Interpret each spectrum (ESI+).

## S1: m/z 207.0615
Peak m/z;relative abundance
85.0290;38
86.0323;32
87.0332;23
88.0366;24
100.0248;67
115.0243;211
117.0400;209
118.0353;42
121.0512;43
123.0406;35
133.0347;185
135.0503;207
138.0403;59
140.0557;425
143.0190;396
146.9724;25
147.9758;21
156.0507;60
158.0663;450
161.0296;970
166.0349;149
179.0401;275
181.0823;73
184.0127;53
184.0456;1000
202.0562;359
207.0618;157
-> Reads as magnesium adduct ion (MgC8H11N2O3+). Elutes at 7.5 min. CE 35.

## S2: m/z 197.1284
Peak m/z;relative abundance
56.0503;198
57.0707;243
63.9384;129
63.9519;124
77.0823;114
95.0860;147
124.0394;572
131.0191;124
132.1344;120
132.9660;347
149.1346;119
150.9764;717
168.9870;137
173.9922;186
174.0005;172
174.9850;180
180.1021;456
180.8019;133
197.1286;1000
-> Best ion formula, uncertain: C10H17N2O2+. Elutes at 7.5 min. CE 35.

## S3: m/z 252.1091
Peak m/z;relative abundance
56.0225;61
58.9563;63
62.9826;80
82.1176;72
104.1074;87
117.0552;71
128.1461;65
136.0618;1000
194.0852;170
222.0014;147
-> Low-mass fragments fit 136.0618 C5H6N5+, 117.0552 C5H9O3+, 104.1074 C5H14NO+. Elutes at 7.6 min. CE 35.

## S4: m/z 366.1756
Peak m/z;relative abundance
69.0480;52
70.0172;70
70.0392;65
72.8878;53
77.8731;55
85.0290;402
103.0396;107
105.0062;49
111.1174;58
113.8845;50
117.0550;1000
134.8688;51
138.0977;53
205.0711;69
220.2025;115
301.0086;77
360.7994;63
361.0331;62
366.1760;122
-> Candidate ion formulas, none certain: C15H28NO9+, score 0.66. If C15H28NO9+: fragment formulas: 205.0711 C8H13O6+, 117.0550 C5H9O3+, 111.1174 C8H15+, 103.0396 C4H7O3+, 85.0290 C4H5O2+. Elutes at 7.7 min. CE 35.

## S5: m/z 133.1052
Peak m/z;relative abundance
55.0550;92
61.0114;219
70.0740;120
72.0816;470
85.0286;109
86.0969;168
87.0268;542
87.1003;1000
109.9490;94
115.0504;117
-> Composition C6H14NO2+; not identified further. What was isolated is the M+1 isotope of that ion. Elutes at 7.8 min. CE 35.

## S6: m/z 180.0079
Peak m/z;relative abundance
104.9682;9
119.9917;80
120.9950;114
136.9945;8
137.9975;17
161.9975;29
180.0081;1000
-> Reads as iron adduct ion (FeC4H12O4+). Elutes at 7.8 min. CE 35.

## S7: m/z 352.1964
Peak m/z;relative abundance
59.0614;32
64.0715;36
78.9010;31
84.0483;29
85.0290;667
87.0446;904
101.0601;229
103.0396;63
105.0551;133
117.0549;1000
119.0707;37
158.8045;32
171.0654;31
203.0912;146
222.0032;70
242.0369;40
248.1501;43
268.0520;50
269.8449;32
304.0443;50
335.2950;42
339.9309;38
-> Ion C15H30NO8+, likely [M+NH4]+ of C15H26O8; structure open. Elutes at 7.8 min. CE 35.
Annotated peaks: 85.0290 = C4H5O2+; 87.0446 = C4H7O2+; 101.0601 = C5H9O2+; 103.0396 = C4H7O3+; 105.0551 = C4H9O3+; 117.0549 = C5H9O3+; 203.0912 = C9H15O5+; 248.1501 = C11H22NO5+

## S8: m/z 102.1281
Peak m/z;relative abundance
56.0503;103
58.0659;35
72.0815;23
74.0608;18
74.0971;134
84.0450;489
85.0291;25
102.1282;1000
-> Best ion formula, uncertain: C6H16N+. The call may need more than this one scan. The spectrum may be mixed. Elutes at 7.8 min. CE 35.

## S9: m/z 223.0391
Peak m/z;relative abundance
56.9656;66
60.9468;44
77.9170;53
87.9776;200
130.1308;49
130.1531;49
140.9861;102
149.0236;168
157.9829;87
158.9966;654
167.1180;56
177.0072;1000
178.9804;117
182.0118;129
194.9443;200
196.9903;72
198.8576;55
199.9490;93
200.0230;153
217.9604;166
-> Reads as metal adduct ion. Elutes at 7.9 min. CE 35.

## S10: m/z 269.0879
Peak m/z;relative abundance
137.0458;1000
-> Ion C10H13N4O5+, likely [M+H]+ of C10H12N4O5; structure open. Elutes at 8.0 min. CE 35.
Possible structures for C10H12N4O5 [M+H]+ (probability): Inosine, O=c1nc[nH]c2c1ncn2C1OC(CO)C(O)C1O: 0.34; Allopurinol riboside, OCC1OC(n2ncc3c(O)ncnc32)C(O)C1O: 0.06; not listed: 0.60
Annotated peaks: 137.0458 = C5H5N4O+

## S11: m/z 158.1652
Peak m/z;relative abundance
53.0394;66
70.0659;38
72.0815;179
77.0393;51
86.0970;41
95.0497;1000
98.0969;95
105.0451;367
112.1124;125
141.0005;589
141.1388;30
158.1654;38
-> Best ion formula, uncertain: C8H20N3+. The call may need more than this one scan. Much of the strong signal is not assigned to this ion. The spectrum may be mixed. Elutes at 8.1 min. CE 35.

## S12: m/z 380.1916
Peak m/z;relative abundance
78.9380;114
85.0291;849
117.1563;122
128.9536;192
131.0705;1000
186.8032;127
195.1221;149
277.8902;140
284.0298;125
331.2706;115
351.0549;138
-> Candidate ion formulas, none certain: C16H30NO9+, score 0.56. If C16H30NO9+: fragment formulas: 131.0705 C6H11O3+, 85.0291 C4H5O2+. Elutes at 8.2 min. CE 35.

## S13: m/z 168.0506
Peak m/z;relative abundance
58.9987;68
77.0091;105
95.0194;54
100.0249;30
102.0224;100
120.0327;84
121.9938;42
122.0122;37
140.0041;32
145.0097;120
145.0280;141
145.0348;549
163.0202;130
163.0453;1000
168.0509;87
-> Reads as magnesium adduct ion (MgC6H10NO3+). Elutes at 8.2 min. CE 35.

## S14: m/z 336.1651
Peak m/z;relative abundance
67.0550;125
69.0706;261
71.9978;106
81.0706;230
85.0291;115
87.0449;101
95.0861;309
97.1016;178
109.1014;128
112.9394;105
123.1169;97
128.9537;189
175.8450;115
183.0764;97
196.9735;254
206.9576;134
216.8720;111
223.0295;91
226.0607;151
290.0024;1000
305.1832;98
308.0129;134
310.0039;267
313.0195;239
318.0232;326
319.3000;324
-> Best ion formula, uncertain: C14H26NO8+. A better scan would help confirm this. Much of the strong signal is not assigned to this ion. Elutes at 8.2 min. CE 35.

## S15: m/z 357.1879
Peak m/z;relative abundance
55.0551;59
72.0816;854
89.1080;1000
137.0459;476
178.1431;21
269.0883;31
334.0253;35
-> Low-mass fragments fit 137.0459 C5H5N4O+, 89.1080 C4H13N2+. Elutes at 8.2 min. CE 35.

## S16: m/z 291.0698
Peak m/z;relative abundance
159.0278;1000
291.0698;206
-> Best ion formula, uncertain: C10H12N4NaO5+. Elutes at 8.3 min. CE 35.
Possible structures for C10H12N4O5 [M+Na]+ (probability): Inosine, O=c1nc[nH]c2c1ncn2C1OC(CO)C(O)C1O: 0.41; not listed: 0.59
Annotated peaks: 159.0278 = C5H4N4NaO+; 291.0698 = C10H12N4NaO5+ (precursor)

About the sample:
Acquired on: Q Exactive
Method: HILIC positive mode DDA
Material: standard mix of compounds in water
Run type: standard
Run details: chromatography: HILIC; SeQuant ZIC- pHILIC (150 x 2.1mm,5um); sample source: Standards
Study: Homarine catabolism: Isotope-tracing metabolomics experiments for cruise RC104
